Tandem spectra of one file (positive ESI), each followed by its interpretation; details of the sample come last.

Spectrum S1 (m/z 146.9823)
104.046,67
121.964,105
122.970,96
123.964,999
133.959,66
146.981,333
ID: Reads as inorganic or metal-containing ion. (p = 0.80). Retention 550 s.

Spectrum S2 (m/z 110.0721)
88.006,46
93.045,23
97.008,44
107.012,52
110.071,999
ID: Tentative composition C5H8N3+. This scan alone may not settle the call. Retention 536 s.

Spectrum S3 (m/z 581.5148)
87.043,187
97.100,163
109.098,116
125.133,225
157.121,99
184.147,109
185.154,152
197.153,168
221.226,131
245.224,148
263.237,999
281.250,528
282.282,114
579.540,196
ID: Tentative composition C36H69O5+. (p = 0.82). Retention 547 s.
Fragment ions: 87.043 = C4H7O2+; 125.133 = C9H17+; 185.154 = C11H21O2+; 197.153 = C12H21O2+; 221.226 = C16H29+; 263.237 = C18H31O+

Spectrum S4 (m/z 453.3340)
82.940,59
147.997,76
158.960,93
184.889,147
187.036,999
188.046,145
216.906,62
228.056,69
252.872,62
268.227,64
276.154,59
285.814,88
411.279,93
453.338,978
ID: Tentative composition C30H45O3+. This scan alone may not settle the call. Retention 545 s.

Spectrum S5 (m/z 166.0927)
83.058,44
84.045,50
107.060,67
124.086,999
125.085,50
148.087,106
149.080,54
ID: Unknown. Retention 539 s.

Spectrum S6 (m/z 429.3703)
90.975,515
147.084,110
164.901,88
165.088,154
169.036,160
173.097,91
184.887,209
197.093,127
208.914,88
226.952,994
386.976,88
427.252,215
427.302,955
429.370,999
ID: Composition C29H49O2+; not identified further. This scan alone may not settle the call. Some main peaks are unassigned, so the spectrum may be mixed. Retention 539 s.

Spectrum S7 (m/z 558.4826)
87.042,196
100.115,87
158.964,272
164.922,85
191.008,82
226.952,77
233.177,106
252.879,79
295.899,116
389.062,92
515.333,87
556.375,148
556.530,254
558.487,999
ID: Tentative composition C34H65NNaO3+. Another ion of the same compound would help confirm this. Retention 556 s.

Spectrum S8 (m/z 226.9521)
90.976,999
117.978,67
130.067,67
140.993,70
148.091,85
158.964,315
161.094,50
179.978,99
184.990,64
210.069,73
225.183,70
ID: Reads as inorganic or metal-containing ion. (p = 0.80). Retention 532 s.

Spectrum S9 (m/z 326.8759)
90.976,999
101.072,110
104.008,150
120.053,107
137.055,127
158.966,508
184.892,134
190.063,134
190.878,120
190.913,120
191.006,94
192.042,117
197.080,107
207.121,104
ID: Likely salt cluster ion: C2H4O4Cl2F3Na3K+. This scan alone may not settle the call. (p = 0.92). Retention 549 s.

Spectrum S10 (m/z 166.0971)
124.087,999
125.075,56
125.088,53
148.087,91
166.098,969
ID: C8H12N3O+; most likely C8H11N3O as [M+H]+. No structure assigned. This scan alone may not settle the call. (p = 0.87). Retention 535 s.
Fragment ions: 124.087 = C6H10N3+ (loss of C2H2O); 148.087 = C8H10N3+ (loss of H2O); 166.098 = precursor

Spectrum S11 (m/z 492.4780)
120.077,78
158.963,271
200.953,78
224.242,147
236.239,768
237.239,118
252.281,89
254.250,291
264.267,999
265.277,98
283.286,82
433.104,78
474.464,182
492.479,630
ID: Composition C32H62NO2+; not identified further. Retention 552 s.

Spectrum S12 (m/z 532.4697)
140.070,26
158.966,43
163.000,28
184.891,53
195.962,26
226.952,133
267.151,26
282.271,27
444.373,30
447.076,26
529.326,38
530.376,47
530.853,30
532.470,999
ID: Composition C32H63NNaO3+; not identified further. Another ion of the same compound would help confirm this. Retention 552 s.

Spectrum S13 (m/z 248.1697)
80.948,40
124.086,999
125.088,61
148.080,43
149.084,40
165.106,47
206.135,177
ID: Tentative composition C12H19N6+. What was isolated is the M+1 isotope of that ion. (p = 0.81). Retention 536 s.

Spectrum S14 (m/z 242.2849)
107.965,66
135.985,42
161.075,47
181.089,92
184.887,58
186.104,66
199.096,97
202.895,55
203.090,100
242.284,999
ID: Tentative composition C16H36N+. Retention 549 s.

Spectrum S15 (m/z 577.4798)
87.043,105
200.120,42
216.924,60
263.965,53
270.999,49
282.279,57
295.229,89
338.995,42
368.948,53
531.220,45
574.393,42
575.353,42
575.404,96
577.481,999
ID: Tentative composition C34H66NaO5+. This scan alone may not settle the call. Retention 538 s.

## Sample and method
Organism or sample type: Homo sapiens
Instrument: impact
Sample: method: C18 reverse phase, ESI positive, Maxis Impact HD; time: day 12; material: feces; extract: ethanol-water (9:1); clinical group: healthy
Title: Malawi Legume Study
Repository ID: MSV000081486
